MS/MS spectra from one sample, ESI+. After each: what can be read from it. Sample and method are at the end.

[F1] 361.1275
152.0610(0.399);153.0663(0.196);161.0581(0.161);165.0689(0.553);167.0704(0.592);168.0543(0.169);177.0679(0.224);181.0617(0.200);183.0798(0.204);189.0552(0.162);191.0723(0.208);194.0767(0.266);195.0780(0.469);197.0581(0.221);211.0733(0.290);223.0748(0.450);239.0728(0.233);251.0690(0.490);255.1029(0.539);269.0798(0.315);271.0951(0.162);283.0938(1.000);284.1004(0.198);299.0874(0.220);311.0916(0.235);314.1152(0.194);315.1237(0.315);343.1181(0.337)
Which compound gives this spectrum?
Ion formula C19H21O7+; adduct and structure open. Confidence 1.00. Eluted at 908 s.
Peak formulas, by exact mass: 165.0689 C13H9+; 167.0704 C9H11O3+; 183.0798 C13H11O+; 189.0552 C11H9O3+; 223.0748 C15H11O2+; 251.0690 C16H11O3+; 255.1029 C16H15O3+; 269.0798 C16H13O4+ (loss of C3H8O3); 271.0951 C16H15O4+ (loss of C3H6O3); 311.0916 C18H15O5+ (loss of CH6O2); 314.1152 C18H18O5+•; 315.1237 C18H19O5+ (loss of CH2O2); 343.1181 C19H19O6+ (loss of H2O)

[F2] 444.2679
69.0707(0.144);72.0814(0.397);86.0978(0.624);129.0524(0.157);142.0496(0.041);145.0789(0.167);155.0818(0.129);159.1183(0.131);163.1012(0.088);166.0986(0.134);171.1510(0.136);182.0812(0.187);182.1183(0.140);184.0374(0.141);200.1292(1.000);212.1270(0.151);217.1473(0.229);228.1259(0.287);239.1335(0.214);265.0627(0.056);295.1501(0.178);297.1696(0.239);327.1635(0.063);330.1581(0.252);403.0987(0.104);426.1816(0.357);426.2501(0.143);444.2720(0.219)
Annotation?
Fragments with one fitting formula: 72.0814 C4H10N+, 69.0707 C5H9+. Eluted at 908 s.

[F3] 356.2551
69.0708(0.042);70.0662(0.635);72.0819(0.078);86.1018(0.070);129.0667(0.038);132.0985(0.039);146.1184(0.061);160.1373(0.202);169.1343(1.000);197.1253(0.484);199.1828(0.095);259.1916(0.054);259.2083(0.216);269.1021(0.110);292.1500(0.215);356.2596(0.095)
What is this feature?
Fragments with one fitting formula: 169.1343 C9H17N2O+, 146.1184 C7H16NO2+, 72.0819 C4H10N+, 70.0662 C4H8N+. Commonly read as 70.0662 (proline immonium), though other structures fit. Eluted at 911 s.

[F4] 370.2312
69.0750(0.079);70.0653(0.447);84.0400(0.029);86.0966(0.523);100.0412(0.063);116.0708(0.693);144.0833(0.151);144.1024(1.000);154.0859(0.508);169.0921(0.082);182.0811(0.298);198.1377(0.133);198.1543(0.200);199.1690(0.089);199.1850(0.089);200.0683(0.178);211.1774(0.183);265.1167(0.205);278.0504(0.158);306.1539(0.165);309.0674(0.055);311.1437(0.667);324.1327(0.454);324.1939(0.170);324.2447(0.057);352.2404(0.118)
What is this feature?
Fragments with one fitting formula: 116.0708 C5H10NO2+, 86.0966 C5H12N+, 70.0653 C4H8N+. Commonly read as 86.0966 (leucine or isoleucine immonium), 70.0653 (proline immonium), though other structures fit. Eluted at 913 s.

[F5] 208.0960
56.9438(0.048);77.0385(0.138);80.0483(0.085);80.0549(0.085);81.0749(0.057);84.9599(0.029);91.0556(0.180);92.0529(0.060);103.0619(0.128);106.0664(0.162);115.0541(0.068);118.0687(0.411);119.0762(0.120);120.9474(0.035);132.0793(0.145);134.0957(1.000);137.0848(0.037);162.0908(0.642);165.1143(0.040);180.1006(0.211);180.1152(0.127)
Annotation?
Ion C11H14NO3+, likely [M+H]+ of C11H13NO3; structure open. Confidence 0.82. Eluted at 913 s.
Peak formulas, by exact mass: 77.0385 C6H5+; 115.0541 C9H7+ (loss of C2H7NO3); 134.0957 C9H12N+ (loss of C2H2O3); 162.0908 C10H12NO+ (loss of CH2O2)

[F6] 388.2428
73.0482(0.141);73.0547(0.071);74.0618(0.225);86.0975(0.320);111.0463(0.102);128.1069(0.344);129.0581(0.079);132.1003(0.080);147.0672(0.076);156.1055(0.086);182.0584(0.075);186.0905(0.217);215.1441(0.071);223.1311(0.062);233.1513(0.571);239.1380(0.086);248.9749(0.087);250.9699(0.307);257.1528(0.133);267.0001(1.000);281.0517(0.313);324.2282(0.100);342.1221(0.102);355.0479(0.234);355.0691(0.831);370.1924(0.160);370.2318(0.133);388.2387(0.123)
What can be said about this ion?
Neutral losses: H2O to 370.2318. Fragments with one fitting formula: 86.0975 C5H12N+. Eluted at 914 s.

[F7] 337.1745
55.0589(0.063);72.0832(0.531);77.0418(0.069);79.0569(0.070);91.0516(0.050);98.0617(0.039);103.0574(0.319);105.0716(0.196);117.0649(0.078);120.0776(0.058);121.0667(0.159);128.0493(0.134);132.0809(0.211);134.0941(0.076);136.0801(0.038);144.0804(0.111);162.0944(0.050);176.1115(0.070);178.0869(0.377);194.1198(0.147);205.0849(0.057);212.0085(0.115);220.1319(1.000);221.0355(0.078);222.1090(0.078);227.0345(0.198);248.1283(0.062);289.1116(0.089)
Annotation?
Tentative composition C17H25N2O5+. This scan alone may not settle the call. Confidence 0.72. Eluted at 915 s.
Ranked candidates for C17H24N2O5 [M+H]+: CC(C)CC(NC(=O)C(Cc1ccccc1)NCC(=O)O)C(=O)O, p=0.28; none of these, p=0.72
Peak formulas, by exact mass: 117.0649 C4H9N2O2+; 128.0493 C9H6N+; 132.0809 C9H10N+; 144.0804 C10H10N+; 178.0869 C10H12NO2+; 205.0849 C12H13O3+; 220.1319 C13H18NO2+; 248.1283 C14H18NO3+ (loss of C3H7NO2)

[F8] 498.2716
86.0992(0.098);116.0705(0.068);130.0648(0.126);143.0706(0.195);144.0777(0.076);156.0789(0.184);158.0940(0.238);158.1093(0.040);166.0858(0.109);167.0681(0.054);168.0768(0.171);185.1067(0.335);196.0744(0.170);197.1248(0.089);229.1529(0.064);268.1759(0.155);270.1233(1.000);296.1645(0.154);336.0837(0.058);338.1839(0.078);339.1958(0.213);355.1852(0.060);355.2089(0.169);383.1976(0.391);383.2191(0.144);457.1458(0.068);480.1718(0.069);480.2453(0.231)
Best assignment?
Fragments with one fitting formula: 130.0648 C9H8N+, 116.0705 C5H10NO2+. Eluted at 917 s.

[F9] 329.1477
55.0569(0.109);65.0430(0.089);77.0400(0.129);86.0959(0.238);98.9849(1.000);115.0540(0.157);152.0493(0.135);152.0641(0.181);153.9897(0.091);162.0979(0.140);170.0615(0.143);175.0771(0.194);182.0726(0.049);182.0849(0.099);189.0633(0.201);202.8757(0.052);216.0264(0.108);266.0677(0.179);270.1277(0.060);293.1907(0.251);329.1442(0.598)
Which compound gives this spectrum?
Fragments with one fitting formula: 115.0540 C9H7+, 86.0959 C5H12N+. Commonly read as 86.0959 (leucine or isoleucine immonium), though other structures fit. Eluted at 918 s.

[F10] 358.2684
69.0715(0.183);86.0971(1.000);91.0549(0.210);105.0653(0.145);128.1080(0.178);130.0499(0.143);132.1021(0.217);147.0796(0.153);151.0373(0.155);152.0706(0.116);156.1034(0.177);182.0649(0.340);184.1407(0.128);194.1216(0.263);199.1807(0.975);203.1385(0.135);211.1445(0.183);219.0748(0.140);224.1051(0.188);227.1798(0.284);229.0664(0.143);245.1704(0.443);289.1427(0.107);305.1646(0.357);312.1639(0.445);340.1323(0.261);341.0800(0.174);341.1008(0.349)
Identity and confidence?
Tentative composition C18H36N3O4+. Eluted at 918 s.

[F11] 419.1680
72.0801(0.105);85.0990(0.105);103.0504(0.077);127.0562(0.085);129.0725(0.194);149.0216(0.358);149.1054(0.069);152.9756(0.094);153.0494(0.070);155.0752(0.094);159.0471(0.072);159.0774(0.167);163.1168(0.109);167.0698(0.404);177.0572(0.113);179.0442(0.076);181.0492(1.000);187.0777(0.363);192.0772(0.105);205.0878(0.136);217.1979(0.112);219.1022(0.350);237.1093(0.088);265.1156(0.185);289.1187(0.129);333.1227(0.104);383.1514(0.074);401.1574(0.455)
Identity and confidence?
Neutral losses: H2O to 401.1574. Fragments with one fitting formula: 72.0801 C4H10N+. Eluted at 920 s.

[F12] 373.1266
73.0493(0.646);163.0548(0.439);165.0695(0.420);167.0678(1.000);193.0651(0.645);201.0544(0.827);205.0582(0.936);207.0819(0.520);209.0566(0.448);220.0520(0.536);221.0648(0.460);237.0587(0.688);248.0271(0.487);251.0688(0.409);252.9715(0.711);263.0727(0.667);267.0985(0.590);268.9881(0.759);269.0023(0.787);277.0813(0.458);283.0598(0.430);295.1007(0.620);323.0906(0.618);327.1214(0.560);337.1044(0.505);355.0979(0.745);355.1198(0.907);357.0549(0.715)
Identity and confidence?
Ion C20H21O7+, likely [M+H]+ of C20H20O7; structure open. Eluted at 921 s.

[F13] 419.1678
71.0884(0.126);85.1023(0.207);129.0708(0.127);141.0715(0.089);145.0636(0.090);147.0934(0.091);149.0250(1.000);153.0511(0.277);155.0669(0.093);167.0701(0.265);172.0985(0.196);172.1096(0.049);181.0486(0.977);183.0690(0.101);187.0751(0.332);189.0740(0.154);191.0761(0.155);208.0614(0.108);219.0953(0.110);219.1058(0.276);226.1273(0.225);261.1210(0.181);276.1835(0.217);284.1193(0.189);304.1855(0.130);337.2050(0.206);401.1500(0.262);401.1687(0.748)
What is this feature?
Tentative composition C22H27O8+. This scan alone may not settle the call. Eluted at 921 s.

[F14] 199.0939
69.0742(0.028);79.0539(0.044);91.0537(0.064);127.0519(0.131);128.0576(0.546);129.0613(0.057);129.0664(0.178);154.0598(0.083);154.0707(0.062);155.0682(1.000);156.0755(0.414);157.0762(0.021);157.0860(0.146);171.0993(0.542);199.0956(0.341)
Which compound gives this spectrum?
Ion formula C13H12NO+; adduct and structure open. What was isolated is the M+1 isotope of that ion. Eluted at 924 s.

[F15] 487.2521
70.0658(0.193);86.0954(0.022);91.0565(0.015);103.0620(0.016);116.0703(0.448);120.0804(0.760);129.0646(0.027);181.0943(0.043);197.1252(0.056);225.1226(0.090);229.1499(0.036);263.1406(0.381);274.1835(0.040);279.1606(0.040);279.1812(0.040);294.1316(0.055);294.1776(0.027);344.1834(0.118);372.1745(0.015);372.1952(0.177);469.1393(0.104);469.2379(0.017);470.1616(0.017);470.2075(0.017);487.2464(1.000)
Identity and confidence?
Fragments with one fitting formula: 120.0804 C8H10N+, 116.0703 C5H10NO2+, 70.0658 C4H8N+. Commonly read as 120.0804 (phenylalanine immonium), 70.0658 (proline immonium), though other structures fit. Eluted at 928 s.

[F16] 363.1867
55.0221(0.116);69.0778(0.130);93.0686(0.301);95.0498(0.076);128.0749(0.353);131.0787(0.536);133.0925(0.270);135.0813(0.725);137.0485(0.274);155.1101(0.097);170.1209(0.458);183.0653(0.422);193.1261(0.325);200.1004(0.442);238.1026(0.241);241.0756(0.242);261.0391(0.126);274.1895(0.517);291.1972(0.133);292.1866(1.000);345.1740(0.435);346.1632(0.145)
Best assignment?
Neutral losses: NH3 to 346.1632. Fragments with one fitting formula: 135.0813 C9H11O+, 95.0498 C6H7O+. Eluted at 931 s.

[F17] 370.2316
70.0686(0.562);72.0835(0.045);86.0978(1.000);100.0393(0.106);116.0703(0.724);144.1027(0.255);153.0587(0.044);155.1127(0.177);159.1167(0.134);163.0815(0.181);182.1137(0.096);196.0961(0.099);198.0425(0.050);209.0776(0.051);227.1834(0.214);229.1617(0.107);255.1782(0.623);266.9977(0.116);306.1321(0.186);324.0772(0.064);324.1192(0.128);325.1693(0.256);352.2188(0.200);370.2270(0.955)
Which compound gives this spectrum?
Fragments with one fitting formula: 159.1167 C12H15+, 144.1027 C7H14NO2+, 116.0703 C5H10NO2+, 100.0393 C4H6NO2+. Eluted at 931 s.

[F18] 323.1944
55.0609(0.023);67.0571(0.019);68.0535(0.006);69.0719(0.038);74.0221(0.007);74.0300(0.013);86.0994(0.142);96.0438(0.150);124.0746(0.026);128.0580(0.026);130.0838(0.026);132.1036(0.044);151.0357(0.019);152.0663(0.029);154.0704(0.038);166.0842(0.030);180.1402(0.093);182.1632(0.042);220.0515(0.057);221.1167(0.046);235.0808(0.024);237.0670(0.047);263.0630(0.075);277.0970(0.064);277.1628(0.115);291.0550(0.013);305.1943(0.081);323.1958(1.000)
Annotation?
Tentative composition C15H28N2NaO4+. This spectrum alone may not be enough to confirm it. Eluted at 932 s.

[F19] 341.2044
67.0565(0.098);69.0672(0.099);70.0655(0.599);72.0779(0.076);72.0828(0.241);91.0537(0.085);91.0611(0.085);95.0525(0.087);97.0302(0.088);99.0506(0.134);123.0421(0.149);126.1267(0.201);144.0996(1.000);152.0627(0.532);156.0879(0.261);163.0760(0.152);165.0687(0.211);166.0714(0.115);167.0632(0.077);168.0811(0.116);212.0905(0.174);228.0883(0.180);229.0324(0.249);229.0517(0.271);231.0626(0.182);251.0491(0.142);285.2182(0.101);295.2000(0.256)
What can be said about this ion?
Tentative composition C17H29N2O5+. This scan alone may not settle the call. Eluted at 932 s.

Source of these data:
Source given for the study: vinegar
MS platform: Agilent 5977B,  TripleTOF5600
Run details: material: commercial vinegar
Dataset: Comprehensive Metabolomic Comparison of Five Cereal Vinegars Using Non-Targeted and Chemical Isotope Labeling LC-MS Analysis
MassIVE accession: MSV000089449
